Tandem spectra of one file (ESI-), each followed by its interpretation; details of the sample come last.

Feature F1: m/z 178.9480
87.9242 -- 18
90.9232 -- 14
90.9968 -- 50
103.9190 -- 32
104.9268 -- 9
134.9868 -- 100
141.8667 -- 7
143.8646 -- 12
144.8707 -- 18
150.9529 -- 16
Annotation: Reads as inorganic or metal-containing ion. Estimated probability 0.80. The spectrum may be mixed. Retention 1.6 min. Energy setting: 40.

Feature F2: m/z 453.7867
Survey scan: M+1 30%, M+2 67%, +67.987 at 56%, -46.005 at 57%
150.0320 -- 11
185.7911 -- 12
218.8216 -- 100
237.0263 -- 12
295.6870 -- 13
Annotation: Reads as inorganic or metal-containing ion. Estimated probability 0.65. Retention 1.6 min. Energy setting: 40.

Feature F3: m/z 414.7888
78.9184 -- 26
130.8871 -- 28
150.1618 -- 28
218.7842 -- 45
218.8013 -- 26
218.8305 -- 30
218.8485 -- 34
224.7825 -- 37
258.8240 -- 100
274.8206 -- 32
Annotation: Reads as inorganic or metal-containing ion. Estimated probability 0.65. Retention 1.6 min. Energy setting: 40.

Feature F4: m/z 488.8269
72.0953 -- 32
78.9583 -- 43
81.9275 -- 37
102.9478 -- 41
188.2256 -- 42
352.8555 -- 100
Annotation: Reads as inorganic or metal-containing ion. Estimated probability 0.65. The spectrum may be mixed. Retention 1.6 min. Energy setting: 40.

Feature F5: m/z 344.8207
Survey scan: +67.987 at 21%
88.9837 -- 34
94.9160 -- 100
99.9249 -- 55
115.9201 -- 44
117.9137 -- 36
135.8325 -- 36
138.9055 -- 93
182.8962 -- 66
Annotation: Reads as inorganic or metal-containing ion. Estimated probability 0.65. Retention 1.6 min. Energy setting: 40.

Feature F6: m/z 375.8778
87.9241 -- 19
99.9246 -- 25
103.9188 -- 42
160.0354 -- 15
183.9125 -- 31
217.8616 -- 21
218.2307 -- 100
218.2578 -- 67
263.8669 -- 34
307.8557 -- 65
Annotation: Reads as inorganic or metal-containing ion. Estimated probability 0.80. The spectrum may be mixed. Retention 1.6 min. Energy setting: 40.

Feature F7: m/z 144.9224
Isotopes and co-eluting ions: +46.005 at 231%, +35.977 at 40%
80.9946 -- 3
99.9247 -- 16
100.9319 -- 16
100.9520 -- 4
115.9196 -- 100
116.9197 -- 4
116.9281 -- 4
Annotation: Reads as inorganic or metal-containing ion. Estimated probability 0.80. Retention 1.6 min. Energy setting: 40.

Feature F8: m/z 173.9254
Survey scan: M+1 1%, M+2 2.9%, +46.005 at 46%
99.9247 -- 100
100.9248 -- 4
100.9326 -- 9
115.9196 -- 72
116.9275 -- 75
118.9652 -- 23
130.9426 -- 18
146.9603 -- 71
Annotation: Reads as inorganic or metal-containing ion. Estimated probability 0.80. Retention 1.6 min. Energy setting: 40.

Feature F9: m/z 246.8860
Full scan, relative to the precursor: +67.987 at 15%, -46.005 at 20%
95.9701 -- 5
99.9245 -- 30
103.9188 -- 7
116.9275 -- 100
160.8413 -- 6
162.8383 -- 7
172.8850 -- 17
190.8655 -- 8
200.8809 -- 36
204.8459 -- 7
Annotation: Reads as inorganic or metal-containing ion. Estimated probability 0.80. Retention 1.6 min. Energy setting: 40.

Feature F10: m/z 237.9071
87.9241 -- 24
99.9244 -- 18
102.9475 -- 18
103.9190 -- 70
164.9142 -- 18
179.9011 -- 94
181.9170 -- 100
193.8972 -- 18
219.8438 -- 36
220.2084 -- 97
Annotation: Reads as inorganic or metal-containing ion. Estimated probability 0.80. The spectrum may be mixed. Retention 1.6 min. Energy setting: 40.

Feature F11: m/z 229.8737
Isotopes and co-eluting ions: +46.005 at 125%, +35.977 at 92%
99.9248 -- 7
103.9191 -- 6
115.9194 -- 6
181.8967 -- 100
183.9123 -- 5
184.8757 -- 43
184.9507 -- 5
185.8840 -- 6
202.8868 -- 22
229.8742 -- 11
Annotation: Reads as inorganic or metal-containing ion. Estimated probability 0.80. Retention 1.6 min. Energy setting: 40.

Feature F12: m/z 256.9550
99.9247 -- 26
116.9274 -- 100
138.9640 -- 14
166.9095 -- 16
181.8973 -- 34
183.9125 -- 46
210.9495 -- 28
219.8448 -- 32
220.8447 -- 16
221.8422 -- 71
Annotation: Reads as inorganic or metal-containing ion. Estimated probability 0.80. The spectrum may be mixed. Retention 1.6 min. Energy setting: 40.

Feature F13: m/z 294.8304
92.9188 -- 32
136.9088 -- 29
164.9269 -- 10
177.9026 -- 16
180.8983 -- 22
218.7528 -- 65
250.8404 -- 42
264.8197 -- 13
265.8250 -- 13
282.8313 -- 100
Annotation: Reads as inorganic or metal-containing ion. Estimated probability 0.80. The spectrum may be mixed. Retention 1.6 min. Energy setting: 40.

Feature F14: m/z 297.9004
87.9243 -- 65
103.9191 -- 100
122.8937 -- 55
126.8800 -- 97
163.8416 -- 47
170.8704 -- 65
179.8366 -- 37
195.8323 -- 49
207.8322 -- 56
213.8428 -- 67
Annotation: Reads as inorganic or metal-containing ion. Estimated probability 0.80. The spectrum may be mixed. Retention 1.6 min. Energy setting: 40.

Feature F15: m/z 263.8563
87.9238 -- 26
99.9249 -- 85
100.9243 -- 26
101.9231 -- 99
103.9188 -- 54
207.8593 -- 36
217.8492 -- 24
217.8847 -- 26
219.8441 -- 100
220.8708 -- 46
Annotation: Reads as inorganic or metal-containing ion. Estimated probability 0.65. The spectrum may be mixed. Retention 1.6 min. Energy setting: 40.

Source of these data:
Organism or sample type: Edwardsiella tarda
Acquired on: Agilent 6470A
Preparation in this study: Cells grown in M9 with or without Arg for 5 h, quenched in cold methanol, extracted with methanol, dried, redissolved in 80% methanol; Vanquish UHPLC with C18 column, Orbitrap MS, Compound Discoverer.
Medium: M9 minimal medium
Strain: ATCC 15947
Treatment: exogenous L-arginine
Time: 5 h
Material: Bacterial cells
Project: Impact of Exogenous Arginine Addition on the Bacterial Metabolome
